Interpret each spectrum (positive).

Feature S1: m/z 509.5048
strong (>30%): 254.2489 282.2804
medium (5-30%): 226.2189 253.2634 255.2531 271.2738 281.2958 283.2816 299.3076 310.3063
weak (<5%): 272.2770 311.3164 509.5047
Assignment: Tentatively N-[2-(tetradecanoylamino)ethyl]hexadecanamide, CCCCCCCCCCCCCCCC(=O)NCCNC(=O)CCCCCCCCCCCCC or a related isomer (C32H64N2O2, [M+H]+). Estimated probability 0.50. RT 11.2 min.
Structure candidates for C32H64N2O2 [M+H]+, most likely first: N-[2-(tetradecanoylamino)ethyl]hexadecanamide, CCCCCCCCCCCCCCCC(=O)NCCNC(=O)CCCCCCCCCCCCC, p=0.50; not listed, p=0.50
Peak formulas, by exact mass: m/z 509.5047 C32H65N2O2+ precursor; m/z 299.3076 C18H39N2O+; m/z 282.2804 C18H36NO+; m/z 281.2958 C18H37N2+; m/z 254.2489 C16H32NO+; m/z 226.2189 C14H28NO+

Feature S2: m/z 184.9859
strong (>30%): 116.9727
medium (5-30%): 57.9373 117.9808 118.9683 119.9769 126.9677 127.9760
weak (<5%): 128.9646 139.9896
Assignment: Likely inorganic or metal-containing ion. Estimated probability 0.80. RT 11.4 min.

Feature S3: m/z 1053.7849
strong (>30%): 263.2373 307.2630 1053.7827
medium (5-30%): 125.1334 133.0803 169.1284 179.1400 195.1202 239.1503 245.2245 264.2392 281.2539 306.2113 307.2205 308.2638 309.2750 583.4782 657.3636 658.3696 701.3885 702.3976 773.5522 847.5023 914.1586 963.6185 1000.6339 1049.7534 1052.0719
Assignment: Small ions: 125.1334 C9H17+. RT 11.7 min.

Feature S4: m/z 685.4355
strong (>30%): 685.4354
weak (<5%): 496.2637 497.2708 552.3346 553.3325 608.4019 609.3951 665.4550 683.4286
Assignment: Tentative composition C42H63NaO4P+. This ion alone may not settle the call. RT 11.8 min.

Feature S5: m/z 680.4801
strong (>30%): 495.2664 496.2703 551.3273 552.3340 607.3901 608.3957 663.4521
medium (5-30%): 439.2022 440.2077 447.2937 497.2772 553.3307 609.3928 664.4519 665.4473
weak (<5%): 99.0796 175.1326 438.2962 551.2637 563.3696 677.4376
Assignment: Tentative composition C42H67NO4P+. A better scan would help confirm this. RT 11.8 min.

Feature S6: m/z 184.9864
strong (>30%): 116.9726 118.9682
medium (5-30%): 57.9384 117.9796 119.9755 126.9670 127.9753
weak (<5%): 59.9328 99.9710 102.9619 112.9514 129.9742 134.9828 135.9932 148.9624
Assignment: Likely inorganic or metal-containing ion. Estimated probability 0.80. RT 11.9 min.

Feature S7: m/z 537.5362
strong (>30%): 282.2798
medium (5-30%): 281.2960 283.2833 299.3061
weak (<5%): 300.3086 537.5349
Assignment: Tentatively N-[2-(hexadecanoylamino)ethyl]hexadecanamide, CCCCCCCCCCCCCCCC(=O)NCCNC(=O)CCCCCCCCCCCCCCC or a related isomer (C34H68N2O2, [M+H]+). Likely class: Fatty Acyls. Estimated probability 0.68. RT 12.0 min.
Structure candidates for C34H68N2O2 [M+H]+, most likely first: N-[2-(hexadecanoylamino)ethyl]hexadecanamide, CCCCCCCCCCCCCCCC(=O)NCCNC(=O)CCCCCCCCCCCCCCC, p=0.68; not listed, p=0.32
Peak formulas, by exact mass: m/z 537.5349 C34H69N2O2+ precursor; m/z 299.3061 C18H39N2O+; m/z 282.2798 C18H36NO+; m/z 281.2960 C18H37N2+

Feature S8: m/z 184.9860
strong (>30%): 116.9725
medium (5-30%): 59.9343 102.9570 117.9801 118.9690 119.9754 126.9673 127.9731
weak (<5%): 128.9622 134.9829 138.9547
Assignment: Likely inorganic or metal-containing ion. Estimated probability 0.80. RT 12.5 min.

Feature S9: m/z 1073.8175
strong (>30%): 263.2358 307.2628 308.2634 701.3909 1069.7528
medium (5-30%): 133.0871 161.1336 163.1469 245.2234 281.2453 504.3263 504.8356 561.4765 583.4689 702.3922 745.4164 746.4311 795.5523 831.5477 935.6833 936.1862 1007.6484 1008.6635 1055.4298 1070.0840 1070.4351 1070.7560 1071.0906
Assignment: Small ions: 161.1336 C12H17+, 133.0871 C6H13O3+. RT 12.8 min.

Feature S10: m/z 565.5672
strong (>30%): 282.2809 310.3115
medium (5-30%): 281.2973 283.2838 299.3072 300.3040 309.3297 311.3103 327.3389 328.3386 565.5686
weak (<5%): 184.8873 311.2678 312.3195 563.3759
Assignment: Tentatively N-[2-(hexadecanoylamino)ethyl]octadecanamide, CCCCCCCCCCCCCCCCCC(=O)NCCNC(=O)CCCCCCCCCCCCCCC or a related isomer (C36H72N2O2, [M+H]+). Likely class: Fatty Acyls. Estimated probability 0.64. RT 13.1 min.
Structure candidates for C36H72N2O2 [M+H]+, most likely first: N-[2-(hexadecanoylamino)ethyl]octadecanamide, CCCCCCCCCCCCCCCCCC(=O)NCCNC(=O)CCCCCCCCCCCCCCC, p=0.64; not listed, p=0.36
Peak formulas, by exact mass: m/z 565.5686 C36H73N2O2+ precursor; m/z 327.3389 C20H43N2O+; m/z 310.3115 C20H40NO+; m/z 309.3297 C20H41N2+; m/z 299.3072 C18H39N2O+; m/z 282.2809 C18H36NO+; m/z 281.2973 C18H37N2+

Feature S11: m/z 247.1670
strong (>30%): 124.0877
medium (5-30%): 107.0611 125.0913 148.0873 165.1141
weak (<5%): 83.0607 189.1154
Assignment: Tentative composition C12H19N6+. Estimated probability 0.74. RT 13.2 min.
Peak formulas, by exact mass: m/z 165.1141 C8H13N4+ (C4H6N2 lost); m/z 148.0873 C8H10N3+ (C4H9N3 lost); m/z 124.0877 C6H10N3+; m/z 107.0611 C6H7N2+

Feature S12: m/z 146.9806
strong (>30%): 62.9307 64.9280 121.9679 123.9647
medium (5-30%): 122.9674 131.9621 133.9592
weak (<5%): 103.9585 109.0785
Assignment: Likely inorganic or metal-containing ion. Estimated probability 0.80. RT 13.2 min.

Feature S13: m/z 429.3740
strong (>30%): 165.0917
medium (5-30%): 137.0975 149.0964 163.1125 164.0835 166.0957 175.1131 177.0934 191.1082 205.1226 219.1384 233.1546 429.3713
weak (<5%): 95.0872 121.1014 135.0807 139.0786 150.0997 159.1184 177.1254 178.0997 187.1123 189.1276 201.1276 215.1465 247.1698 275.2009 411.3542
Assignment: Likely formula C29H48O2 ([M+H]+, ion C29H49O2+). Estimated probability 0.73. RT 13.2 min.
Structure candidates for C29H48O2 [M+H]+, most likely first: C=C(C)CCCC(C)CCCC(C)CCCC1(C)CCc2c(C)c(O)c(C)c(C)c2O1, p=0.30; C=C(C)C(CCC(C)CCCC(C)C)CCC1(C)CCc2c(C)c(O)c(C)c(C)c2O1, p=0.03; not listed, p=0.67
Peak formulas, by exact mass: m/z 429.3713 C29H49O2+ precursor; m/z 233.1546 C15H21O2+; m/z 219.1384 C14H19O2+; m/z 205.1226 C13H17O2+; m/z 201.1276 C14H17O+; m/z 191.1082 C12H15O2+; m/z 175.1131 C12H15O+; m/z 165.0917 C10H13O2+; m/z 163.1125 C11H15O+; m/z 149.0964 C10H13O+; m/z 137.0975 C9H13O+

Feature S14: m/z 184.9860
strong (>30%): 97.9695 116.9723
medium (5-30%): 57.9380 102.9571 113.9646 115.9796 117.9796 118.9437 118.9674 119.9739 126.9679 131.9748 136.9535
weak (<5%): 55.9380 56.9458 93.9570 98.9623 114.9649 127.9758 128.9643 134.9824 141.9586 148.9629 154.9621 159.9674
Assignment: Likely inorganic or metal-containing ion. Estimated probability 0.80. RT 13.3 min.

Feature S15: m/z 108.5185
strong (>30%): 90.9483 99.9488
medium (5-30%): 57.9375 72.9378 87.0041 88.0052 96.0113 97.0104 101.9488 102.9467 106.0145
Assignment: Likely inorganic or metal-containing ion. Estimated probability 0.80. RT 13.3 min.

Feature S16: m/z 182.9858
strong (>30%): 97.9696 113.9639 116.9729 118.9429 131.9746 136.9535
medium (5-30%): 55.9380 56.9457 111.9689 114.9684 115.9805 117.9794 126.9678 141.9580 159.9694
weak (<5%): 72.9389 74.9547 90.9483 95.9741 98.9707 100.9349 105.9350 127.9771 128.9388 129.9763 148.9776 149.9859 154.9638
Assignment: Likely inorganic or metal-containing ion. Estimated probability 0.80. RT 13.3 min.

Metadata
Source given for the study: food metagenome
Instrument: maXis
This injection: food category: food_source_plant; method: C18 reverse phase UHPLC, ESI positive, Bruker maXis impact HD; setting: solid material, frozen; material: Grain_mixtures_zoo_foods_corn_base; extract: ethanol-water (19:1)
Dataset: GFOP - Food - Beverage - Data set 1
